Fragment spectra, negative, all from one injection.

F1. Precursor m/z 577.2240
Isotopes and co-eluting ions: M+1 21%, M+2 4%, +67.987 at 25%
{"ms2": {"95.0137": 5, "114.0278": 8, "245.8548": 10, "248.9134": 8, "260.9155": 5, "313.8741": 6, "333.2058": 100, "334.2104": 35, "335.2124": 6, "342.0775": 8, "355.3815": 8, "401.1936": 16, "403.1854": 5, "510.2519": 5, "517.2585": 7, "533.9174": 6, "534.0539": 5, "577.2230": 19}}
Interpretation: Neutral losses: C6H8O6 to 401.1936. No formula scored well. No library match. RT 328 s. CE 15.

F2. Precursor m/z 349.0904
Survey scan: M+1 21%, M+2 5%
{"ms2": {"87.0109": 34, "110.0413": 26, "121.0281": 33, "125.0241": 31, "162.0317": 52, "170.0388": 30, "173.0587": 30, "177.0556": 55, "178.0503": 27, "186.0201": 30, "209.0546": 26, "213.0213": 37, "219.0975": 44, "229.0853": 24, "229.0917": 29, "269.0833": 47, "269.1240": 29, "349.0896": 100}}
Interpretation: The ion is C15H18NaO8-. Another ion of the same compound would help confirm this. RT 349 s. CE 15.

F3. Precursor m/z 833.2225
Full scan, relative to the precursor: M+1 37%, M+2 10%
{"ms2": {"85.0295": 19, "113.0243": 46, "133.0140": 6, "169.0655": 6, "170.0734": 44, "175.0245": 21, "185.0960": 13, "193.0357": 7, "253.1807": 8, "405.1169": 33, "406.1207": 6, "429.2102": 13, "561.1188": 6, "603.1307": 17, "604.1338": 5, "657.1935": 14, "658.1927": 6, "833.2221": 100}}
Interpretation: Neutral losses: C6H8O6 to 657.1935. No formula scored well. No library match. RT 397 s. CE 15.

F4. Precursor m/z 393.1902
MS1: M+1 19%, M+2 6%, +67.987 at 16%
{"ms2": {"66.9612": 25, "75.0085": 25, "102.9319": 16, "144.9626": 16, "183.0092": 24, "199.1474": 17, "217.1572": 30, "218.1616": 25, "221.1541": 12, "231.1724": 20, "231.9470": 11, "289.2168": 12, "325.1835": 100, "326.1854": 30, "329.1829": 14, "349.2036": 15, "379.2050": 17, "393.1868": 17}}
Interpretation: Neutral losses: C6H8O6 to 217.1572. No formula scored well. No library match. RT 462 s. CE 15.

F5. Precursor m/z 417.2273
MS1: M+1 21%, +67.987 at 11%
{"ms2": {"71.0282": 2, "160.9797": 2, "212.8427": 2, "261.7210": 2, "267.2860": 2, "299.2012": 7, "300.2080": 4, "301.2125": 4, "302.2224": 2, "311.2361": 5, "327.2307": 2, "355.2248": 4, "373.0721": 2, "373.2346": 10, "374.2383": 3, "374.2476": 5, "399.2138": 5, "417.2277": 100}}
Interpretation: Likely formula C24H34O6 ([M-H]-, ion C24H33O6-). RT 473 s. CE 15.

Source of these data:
MS platform: Waters SYNAPT G2-S
